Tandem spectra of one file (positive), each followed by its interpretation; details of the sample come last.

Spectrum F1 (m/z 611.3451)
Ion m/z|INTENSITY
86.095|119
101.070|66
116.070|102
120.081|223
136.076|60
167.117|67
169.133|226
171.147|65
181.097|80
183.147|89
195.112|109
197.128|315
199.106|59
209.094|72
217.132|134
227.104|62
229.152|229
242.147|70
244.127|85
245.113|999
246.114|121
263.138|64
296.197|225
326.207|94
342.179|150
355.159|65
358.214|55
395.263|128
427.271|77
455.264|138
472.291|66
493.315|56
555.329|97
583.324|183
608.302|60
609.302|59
By mass alone: 116.070 C5H10NO2+, 101.070 C4H9N2O+, 86.095 C5H12N+. Retention 4.2 min.

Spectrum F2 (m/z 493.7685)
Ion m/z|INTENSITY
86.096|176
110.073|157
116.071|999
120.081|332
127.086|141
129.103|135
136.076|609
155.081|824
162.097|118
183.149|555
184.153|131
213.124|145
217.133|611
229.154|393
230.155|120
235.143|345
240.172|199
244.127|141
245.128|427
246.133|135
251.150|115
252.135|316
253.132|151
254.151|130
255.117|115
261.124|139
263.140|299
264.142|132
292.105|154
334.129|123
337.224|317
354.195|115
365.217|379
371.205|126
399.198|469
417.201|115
By mass alone: 116.071 C5H10NO2+, 86.096 C5H12N+. Often a marker: 86.096 (leucine or isoleucine immonium); isomers are possible. Retention 4.2 min.

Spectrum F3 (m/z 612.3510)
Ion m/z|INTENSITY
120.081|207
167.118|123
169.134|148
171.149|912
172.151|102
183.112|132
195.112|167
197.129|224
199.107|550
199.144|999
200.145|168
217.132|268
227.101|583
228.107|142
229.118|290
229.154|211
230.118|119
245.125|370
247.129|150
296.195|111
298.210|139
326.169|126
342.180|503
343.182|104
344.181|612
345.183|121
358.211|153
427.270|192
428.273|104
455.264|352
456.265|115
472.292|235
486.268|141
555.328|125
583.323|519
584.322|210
Losses from the precursor: C2H4 to 584.322. Retention 4.3 min.

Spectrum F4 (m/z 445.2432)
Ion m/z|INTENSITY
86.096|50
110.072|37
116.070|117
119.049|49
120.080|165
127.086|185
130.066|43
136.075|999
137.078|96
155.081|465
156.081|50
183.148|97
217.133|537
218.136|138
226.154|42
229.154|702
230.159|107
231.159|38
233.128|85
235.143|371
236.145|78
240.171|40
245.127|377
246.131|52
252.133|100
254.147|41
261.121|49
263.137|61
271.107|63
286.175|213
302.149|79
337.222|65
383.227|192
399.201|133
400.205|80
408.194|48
Losses from the precursor: C2H6O to 399.201. By mass alone: 116.070 C5H10NO2+, 86.096 C5H12N+. Retention 4.1 min.

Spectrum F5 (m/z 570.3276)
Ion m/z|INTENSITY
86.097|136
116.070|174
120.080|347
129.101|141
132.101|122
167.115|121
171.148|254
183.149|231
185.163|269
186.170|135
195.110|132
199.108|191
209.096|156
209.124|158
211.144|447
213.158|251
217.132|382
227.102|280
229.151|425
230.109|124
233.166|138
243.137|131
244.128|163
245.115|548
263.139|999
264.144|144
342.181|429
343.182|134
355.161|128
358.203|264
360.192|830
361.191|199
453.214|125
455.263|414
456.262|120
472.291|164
C30H44N5O6+; most likely C30H43N5O6 as [M+H]+. No structure assigned. Likely class: Polypeptides. A better scan would help confirm this. Estimated probability 0.91. Retention 4.2 min.
Fragment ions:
- 86.097 C5H12N+
- 116.070 C5H10NO2+
- 120.080 C8H10N+
- 167.115 C4H15N4O3+
- 171.148 C9H19N2O+
- 183.149 C10H19N2O+
- 186.170 C8H20N5+
- 195.110 C5H15N4O4+
- 199.108 C9H15N2O3+
- 209.096 C15H13O+
- 209.124 C6H17N4O4+
- 211.144 C11H19N2O2+
- 217.132 C13H17N2O+
- 227.102 C10H15N2O4+
- 233.166 C14H21N2O+
- 263.139 C14H19N2O3+
- 355.161 C15H23N4O6+
- 358.203 C21H28NO4+
- 453.214 C24H29N4O5+ (C6H15NO lost)
- 455.263 C25H35N4O4+ (C5H9NO2 lost)
- 472.291 C25H38N5O4+ (C5H6O2 lost)

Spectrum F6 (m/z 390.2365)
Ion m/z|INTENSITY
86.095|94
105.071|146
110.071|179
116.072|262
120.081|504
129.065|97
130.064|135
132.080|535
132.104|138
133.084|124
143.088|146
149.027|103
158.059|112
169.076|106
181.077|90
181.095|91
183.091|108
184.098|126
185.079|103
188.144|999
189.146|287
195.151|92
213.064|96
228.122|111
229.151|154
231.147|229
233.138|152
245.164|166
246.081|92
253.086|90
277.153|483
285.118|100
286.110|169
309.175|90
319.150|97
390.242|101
Best ion formula, uncertain: C21H32N3O4+. A better scan would help confirm this. Estimated probability 0.75. Retention 4.2 min.
Fragment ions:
- 86.095 C5H12N+
- 105.071 C8H9+
- 110.071 C5H8N3+
- 116.072 C5H10NO2+
- 120.081 C8H10N+
- 129.065 C5H9N2O2+
- 130.064 C9H8N+
- 132.080 C9H10N+
- 132.104 C6H14NO2+
- 158.059 C10H8NO+
- 169.076 C11H9N2+
- 181.077 C12H9N2+
- 181.095 C9H13N2O2+
- 183.091 C12H11N2+
- 184.098 C9H14NO3+
- 188.144 C13H18N+
- 195.151 C11H19N2O+ (C10H13NO3 lost)
- 213.064 C12H9N2O2+ (C9H23NO2 lost)
- 228.122 C11H18NO4+ (C10H14N2 lost)
- 231.147 C14H19N2O+ (C7H13NO3 lost)
- 245.164 C15H21N2O+ (C6H11NO3 lost)
- 277.153 C15H21N2O3+ (C6H11NO lost)
- 390.242 C21H32N3O4+ (precursor)

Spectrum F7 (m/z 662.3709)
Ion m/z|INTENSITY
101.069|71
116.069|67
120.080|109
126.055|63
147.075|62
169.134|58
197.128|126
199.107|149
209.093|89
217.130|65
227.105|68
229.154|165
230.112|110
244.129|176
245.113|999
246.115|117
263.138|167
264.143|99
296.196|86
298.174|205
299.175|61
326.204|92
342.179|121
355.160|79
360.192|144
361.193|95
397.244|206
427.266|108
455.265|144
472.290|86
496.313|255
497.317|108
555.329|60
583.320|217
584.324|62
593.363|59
By mass alone: 147.075 C5H11N2O3+, 116.069 C5H10NO2+, 101.069 C4H9N2O+. Retention 4.2 min.

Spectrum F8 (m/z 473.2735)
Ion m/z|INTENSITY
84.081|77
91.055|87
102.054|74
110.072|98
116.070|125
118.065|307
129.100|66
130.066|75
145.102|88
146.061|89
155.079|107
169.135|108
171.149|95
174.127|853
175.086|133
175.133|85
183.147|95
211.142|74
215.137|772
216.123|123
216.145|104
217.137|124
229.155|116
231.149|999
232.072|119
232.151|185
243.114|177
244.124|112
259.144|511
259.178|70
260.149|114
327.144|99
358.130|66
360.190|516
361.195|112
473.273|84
By mass alone: 116.070 C5H10NO2+, 102.054 C4H8NO2+, 84.081 C5H10N+. Retention 4.2 min.

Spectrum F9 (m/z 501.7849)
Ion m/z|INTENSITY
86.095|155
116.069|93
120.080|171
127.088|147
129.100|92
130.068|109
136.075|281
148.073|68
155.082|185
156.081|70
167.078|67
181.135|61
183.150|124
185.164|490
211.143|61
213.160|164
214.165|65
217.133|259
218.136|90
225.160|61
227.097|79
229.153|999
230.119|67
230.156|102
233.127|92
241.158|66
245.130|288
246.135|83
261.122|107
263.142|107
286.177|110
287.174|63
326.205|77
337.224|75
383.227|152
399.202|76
By mass alone: 116.069 C5H10NO2+, 86.095 C5H12N+. Often a marker: 86.095 (leucine or isoleucine immonium); isomers are possible. Retention 4.3 min.

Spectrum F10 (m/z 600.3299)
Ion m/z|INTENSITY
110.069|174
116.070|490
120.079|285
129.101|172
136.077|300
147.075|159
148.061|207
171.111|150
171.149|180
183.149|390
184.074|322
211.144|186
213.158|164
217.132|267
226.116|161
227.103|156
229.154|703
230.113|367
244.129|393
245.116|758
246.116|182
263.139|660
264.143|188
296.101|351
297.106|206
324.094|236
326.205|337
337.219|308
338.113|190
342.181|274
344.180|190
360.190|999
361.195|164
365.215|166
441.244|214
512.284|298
By mass alone: 147.075 C5H11N2O3+, 116.070 C5H10NO2+. Retention 4.2 min.

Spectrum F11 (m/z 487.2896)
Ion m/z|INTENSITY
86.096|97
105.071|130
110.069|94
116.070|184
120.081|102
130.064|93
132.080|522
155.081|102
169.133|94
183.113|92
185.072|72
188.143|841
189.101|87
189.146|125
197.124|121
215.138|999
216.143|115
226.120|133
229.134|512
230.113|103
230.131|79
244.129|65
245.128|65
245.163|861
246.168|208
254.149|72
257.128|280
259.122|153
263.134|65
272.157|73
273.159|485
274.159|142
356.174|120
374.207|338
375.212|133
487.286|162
C26H39N4O5+; most likely C26H38N4O5 as [M+H]+. No structure assigned. Estimated probability 0.75. Retention 4.2 min.
Fragment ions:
- 86.096 C5H12N+
- 105.071 C8H9+
- 120.081 C8H10N+
- 130.064 C9H8N+
- 132.080 C9H10N+
- 155.081 C7H11N2O2+
- 169.133 C9H17N2O+
- 183.113 C9H15N2O2+
- 185.072 C11H9N2O+
- 188.143 C13H18N+
- 189.101 C11H13N2O+
- 197.124 C5H17N4O4+
- 215.138 C10H19N2O3+
- 229.134 C14H17N2O+
- 230.113 C9H16N3O4+
- 230.131 C13H16N3O+
- 244.129 C10H18N3O4+
- 245.128 C14H17N2O2+
- 254.149 C12H20N3O3+
- 257.128 C15H17N2O2+
- 263.134 C9H19N4O5+
- 356.174 C23H22N3O+ (C3H17NO4 lost)
- 374.207 C20H28N3O4+ (C6H11NO lost)

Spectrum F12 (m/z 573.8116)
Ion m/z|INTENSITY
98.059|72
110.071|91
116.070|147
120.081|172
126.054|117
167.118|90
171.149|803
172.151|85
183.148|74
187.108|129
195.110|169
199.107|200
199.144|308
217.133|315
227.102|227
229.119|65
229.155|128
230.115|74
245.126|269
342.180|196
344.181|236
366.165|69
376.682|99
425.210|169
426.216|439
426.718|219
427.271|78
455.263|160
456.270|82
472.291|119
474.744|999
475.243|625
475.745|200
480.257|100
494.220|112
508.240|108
By mass alone: 116.070 C5H10NO2+. Retention 4.1 min.

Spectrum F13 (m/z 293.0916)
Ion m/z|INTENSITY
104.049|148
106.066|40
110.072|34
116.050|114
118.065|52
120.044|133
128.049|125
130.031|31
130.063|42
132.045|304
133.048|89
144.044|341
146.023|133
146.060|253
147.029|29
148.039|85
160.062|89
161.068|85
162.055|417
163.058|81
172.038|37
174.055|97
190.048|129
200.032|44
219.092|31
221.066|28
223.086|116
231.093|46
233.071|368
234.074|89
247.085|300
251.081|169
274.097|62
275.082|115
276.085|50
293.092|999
C17H13N2O3+; most likely C17H12N2O3 as [M+H]+. No structure assigned. Estimated probability 0.87. Retention 4.1 min.
Chance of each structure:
- 18% O=C1CC2(O)c3ccccc3N3C(=O)c4ccccc4N1C32 as [M+H]+
- 7% 2-[(2,5-dioxo-1-phenylpyrrolidin-3-yl)amino]benzoic acid, O=C(O)c1ccccc1NC1CC(=O)N(c2ccccc2)C1=O as [M+H-H2O]+
- 4% 3-(1,2-benzoxazol-3-yl)-1-phenylpyrrolidine-2,5-dione, O=C1CC(c2noc3ccccc23)C(=O)N1c1ccccc1 as [M+H]+
- 71% not listed
Fragment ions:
- 104.049 C7H6N+ (C10H7NO3 lost)
- 106.066 C7H8N+ (C10H5NO3 lost)
- 116.050 C8H6N+ (C9H7NO3 lost)
- 118.065 C8H8N+ (C9H5NO3 lost)
- 120.044 C7H6NO+ (C10H7NO2 lost)
- 128.049 C9H6N+ (C8H7NO3 lost)
- 132.045 C8H6NO+ (C9H7NO2 lost)
- 144.044 C9H6NO+ (C8H7NO2 lost)
- 146.060 C9H8NO+ (C8H5NO2 lost)
- 148.039 C8H6NO2+ (C9H7NO lost)
- 162.055 C9H8NO2+ (C8H5NO lost)
- 172.038 C10H6NO2+ (C7H7NO lost)
- 174.055 C10H8NO2+ (C7H5NO lost)
- 219.092 C15H11N2+ (C2H2O3 lost)
- 223.086 C14H11N2O+ (C3H2O2 lost)
- 231.093 C16H11N2+ (CH2O3 lost)
- 233.071 C15H9N2O+ (C2H4O2 lost)
- 247.085 C16H11N2O+ (CH2O2 lost)
- 251.081 C15H11N2O2+ (C2H2O lost)
- 275.082 C17H11N2O2+ (H2O lost)
- 293.092 C17H13N2O3+ (precursor)

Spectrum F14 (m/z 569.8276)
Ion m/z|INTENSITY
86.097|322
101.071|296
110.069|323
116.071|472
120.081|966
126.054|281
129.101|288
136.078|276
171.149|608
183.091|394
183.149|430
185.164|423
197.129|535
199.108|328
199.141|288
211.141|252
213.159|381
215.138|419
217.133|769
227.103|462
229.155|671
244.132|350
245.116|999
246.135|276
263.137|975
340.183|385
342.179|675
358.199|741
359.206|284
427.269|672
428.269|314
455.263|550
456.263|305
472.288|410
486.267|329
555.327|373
By mass alone: 116.071 C5H10NO2+, 101.071 C4H9N2O+, 86.097 C5H12N+. Often a marker: 86.097 (leucine or isoleucine immonium); isomers are possible. Retention 4.3 min.

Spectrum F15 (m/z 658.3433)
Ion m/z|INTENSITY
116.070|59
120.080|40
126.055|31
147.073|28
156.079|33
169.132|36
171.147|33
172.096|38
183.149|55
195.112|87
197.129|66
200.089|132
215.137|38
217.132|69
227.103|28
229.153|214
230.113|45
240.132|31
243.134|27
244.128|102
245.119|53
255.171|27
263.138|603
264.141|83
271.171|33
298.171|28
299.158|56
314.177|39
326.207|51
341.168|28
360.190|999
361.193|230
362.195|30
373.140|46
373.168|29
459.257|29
C33H48N5O9+; most likely C33H47N5O9 as [M+H]+. No structure assigned. Estimated probability 0.77. Retention 4.2 min.
Fragment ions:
- 116.070 C5H10NO2+
- 120.080 C8H10N+
- 183.149 C10H19N2O+
- 195.112 C10H15N2O2+
- 197.129 C10H17N2O2+
- 200.089 C4H14N3O6+
- 229.153 C11H21N2O3+
- 230.113 C9H16N3O4+
- 245.119 C15H17O3+
- 373.140 C19H21N2O6+

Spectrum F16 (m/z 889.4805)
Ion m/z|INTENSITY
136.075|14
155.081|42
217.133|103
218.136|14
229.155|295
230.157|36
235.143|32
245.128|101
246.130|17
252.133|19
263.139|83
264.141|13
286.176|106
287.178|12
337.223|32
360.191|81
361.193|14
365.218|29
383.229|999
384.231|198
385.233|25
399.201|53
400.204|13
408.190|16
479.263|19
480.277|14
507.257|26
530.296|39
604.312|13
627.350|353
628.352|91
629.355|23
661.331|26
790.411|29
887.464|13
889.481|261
[M+H]+ of C46H64N8O10; a weak lead is CCC(C)C(NC(=O)C1CCCN1C(=O)CNC(=O)C1CCCN1C(=O)C(Cc1ccccc1)NC(=O)C1CCCN1C(=O)C(Cc1ccc(O)cc1)NC(=O)C(N)C(C)C)C(=O)O or something close to it. Likely class: Carboxylic acids and derivatives. Estimated probability 0.51. Retention 4.1 min.
Chance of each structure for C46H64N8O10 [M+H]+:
- 38% CCC(C)C(NC(=O)C1CCCN1C(=O)CNC(=O)C1CCCN1C(=O)C(Cc1ccccc1)NC(=O)C1CCCN1C(=O)C(Cc1ccc(O)cc1)NC(=O)C(N)C(C)C)C(=O)O
- 62% not listed
Fragment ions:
- 155.081 C7H11N2O2+
- 217.133 C13H17N2O+
- 889.481 C46H65N8O10+ (precursor)

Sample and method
Source given for the study: environmental samples
Acquired on: maXis
Preparation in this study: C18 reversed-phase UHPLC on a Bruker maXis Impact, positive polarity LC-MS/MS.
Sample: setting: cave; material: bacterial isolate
Data set: Cave Bacteria Metabolic Profiling
